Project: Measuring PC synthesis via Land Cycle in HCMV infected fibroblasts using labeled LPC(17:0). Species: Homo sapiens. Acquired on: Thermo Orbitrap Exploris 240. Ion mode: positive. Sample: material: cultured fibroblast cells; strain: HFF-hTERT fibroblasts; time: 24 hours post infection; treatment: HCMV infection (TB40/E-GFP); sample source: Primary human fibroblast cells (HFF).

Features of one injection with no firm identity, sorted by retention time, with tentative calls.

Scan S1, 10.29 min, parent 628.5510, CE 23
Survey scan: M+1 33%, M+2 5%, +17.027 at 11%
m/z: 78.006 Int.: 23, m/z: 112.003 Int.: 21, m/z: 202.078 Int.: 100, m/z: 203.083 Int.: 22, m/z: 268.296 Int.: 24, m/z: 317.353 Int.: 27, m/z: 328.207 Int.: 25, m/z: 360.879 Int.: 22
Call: Best ion formula, uncertain: C37H74NO6+.

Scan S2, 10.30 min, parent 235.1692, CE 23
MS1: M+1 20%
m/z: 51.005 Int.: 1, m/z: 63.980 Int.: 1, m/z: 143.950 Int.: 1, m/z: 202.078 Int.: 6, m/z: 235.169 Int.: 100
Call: Best ion formula, uncertain: C15H23O2+. This scan alone may not settle the call.

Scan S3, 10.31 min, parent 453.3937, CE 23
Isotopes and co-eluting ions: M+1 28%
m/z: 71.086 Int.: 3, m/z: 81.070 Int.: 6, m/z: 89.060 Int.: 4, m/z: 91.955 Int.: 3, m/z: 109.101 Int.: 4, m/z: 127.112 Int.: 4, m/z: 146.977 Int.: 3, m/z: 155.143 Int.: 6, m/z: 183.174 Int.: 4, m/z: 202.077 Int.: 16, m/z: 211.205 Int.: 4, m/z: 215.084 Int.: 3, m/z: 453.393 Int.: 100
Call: Best ion formula, uncertain: C28H53O4+. Possibly formed in the source. Estimated probability 0.68.
Annotated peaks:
  71.086 = C5H11+
  81.070 = C6H9+
  109.101 = C8H13+
  127.112 = C8H15O+
  155.143 = C10H19O+
  183.174 = C12H23O+
  211.205 = C14H27O+
  453.393 = precursor

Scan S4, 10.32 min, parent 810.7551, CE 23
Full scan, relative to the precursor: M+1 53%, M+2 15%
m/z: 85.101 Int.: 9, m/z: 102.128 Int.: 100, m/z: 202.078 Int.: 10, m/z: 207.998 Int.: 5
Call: Best ion formula, uncertain: C50H100NO6+. Estimated probability 0.89.
Annotated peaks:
  85.101 = C6H13+

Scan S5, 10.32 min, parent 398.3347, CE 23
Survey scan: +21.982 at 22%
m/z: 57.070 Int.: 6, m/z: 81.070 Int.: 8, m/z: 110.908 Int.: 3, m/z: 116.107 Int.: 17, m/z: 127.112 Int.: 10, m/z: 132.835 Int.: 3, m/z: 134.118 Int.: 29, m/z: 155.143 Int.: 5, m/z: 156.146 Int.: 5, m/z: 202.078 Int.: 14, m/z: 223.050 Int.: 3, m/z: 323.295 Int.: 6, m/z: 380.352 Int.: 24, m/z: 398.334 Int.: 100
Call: The ion is C24H45O4+. What was isolated is the M+1 isotope of that ion.

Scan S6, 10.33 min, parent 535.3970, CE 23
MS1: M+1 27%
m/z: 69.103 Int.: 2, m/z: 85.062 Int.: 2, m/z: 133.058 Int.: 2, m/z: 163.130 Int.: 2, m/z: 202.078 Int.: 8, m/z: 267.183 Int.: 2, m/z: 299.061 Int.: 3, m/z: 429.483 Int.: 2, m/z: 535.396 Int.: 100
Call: Best ion formula, uncertain: C30H56NaO6+. Another ion of the same compound would help confirm this.

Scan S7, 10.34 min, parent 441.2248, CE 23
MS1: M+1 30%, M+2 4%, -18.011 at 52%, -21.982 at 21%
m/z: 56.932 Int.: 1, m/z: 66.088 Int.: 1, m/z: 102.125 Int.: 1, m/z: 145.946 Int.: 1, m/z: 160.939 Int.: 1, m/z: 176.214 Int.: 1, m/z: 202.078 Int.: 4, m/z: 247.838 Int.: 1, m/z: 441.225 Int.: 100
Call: Best ion formula, uncertain: C24H34NaO6+. Another ion of the same compound would help confirm this.

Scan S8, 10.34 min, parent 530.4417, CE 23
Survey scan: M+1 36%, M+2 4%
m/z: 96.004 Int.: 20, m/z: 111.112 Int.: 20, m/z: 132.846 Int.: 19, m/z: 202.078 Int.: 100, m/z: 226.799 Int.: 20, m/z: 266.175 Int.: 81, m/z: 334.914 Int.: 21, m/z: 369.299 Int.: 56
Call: Best ion formula, uncertain: C30H60NO6+.

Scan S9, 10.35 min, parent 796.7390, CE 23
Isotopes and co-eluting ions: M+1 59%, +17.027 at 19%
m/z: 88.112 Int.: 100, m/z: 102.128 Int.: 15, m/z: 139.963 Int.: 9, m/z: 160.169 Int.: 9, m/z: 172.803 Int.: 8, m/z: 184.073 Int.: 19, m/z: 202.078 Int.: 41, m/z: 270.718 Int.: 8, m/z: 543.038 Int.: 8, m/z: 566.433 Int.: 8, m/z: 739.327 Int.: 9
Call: Best ion formula, uncertain: C49H98NO6+. Estimated probability 0.87.
Annotated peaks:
  184.073 = C9H12O4+•

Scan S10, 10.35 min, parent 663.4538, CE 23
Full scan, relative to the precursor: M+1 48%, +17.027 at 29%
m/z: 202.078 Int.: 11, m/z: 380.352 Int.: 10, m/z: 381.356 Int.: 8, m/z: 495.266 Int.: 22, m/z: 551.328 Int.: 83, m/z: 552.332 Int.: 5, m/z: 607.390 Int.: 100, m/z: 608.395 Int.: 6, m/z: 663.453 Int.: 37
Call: [M+H]+ of C42H63O4P, probably Tris(2,4-di-tert-butylphenyl)phosphate, CC(C)(C)c1ccc(OP(=O)(Oc2ccc(C(C)(C)C)cc2C(C)(C)C)Oc2ccc(C(C)(C)C)cc2C(C)(C)C)c(C(C)(C)C)c1. Likely class: Organic phosphoric acids and derivatives. Estimated probability 0.78.
Structure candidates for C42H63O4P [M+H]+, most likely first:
  0.78 Tris(2,4-di-tert-butylphenyl)phosphate, CC(C)(C)c1ccc(OP(=O)(Oc2ccc(C(C)(C)C)cc2C(C)(C)C)Oc2ccc(C(C)(C)C)cc2C(C)(C)C)c(C(C)(C)C)c1
  0.22 something else
Annotated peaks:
  495.266 = C30H40O4P+
  551.328 = C34H48O4P+
  607.390 = C38H56O4P+ (C4H8 lost)
  663.453 = precursor

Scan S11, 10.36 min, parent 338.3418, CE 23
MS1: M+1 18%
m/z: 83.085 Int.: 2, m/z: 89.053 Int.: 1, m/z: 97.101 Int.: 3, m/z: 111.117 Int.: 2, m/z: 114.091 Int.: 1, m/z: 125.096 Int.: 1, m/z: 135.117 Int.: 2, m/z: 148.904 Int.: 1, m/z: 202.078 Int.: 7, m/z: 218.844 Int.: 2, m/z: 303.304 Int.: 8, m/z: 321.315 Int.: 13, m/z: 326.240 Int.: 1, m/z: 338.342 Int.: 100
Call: A weak lead: FA 22:1 amide, C22H43NO, [M+H]+. Estimated probability 0.53.
Annotated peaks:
  83.085 = C6H11+
  97.101 = C7H13+
  111.117 = C8H15+
  114.091 = C6H12NO+
  125.096 = C8H13O+
  135.117 = C10H15+
  303.304 = C22H39+ (H2O + NH3 lost)
  321.315 = C22H41O+ (NH3 lost)
  338.342 = precursor

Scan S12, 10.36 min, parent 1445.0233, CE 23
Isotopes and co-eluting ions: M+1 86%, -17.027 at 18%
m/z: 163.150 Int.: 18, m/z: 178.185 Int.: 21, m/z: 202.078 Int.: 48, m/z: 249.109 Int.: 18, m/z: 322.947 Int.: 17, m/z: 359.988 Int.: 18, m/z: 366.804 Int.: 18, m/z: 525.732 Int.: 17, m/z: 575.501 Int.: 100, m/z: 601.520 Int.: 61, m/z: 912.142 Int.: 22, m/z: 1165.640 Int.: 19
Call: The ion is C79H148NO17P2+. This scan alone may not settle the call. Some main peaks are unassigned, so the spectrum may be mixed.

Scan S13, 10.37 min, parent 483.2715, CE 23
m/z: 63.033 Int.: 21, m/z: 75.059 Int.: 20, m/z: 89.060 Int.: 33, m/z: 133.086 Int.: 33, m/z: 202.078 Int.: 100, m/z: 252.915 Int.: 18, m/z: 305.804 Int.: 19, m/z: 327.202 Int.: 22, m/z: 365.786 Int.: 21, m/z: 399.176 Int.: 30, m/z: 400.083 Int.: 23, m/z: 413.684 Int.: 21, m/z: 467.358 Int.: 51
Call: Not annotated.

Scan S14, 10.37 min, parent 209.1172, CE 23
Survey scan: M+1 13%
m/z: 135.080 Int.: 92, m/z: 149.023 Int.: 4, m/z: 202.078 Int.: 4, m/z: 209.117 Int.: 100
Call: C12H17O3+; most likely C12H16O3 as [M+H]+. No structure assigned. Estimated probability 0.80.
Annotated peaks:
  135.080 = C9H11O+ (C3H6O2 lost)
  209.117 = precursor

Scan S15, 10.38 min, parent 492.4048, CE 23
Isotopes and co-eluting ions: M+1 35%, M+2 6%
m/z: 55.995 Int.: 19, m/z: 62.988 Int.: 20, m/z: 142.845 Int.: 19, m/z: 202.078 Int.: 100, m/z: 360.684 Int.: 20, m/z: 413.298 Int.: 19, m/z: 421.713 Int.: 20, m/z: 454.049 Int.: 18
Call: Best ion formula, uncertain: C30H54NO4+. This scan alone may not settle the call. Some main peaks are unassigned, so the spectrum may be mixed.
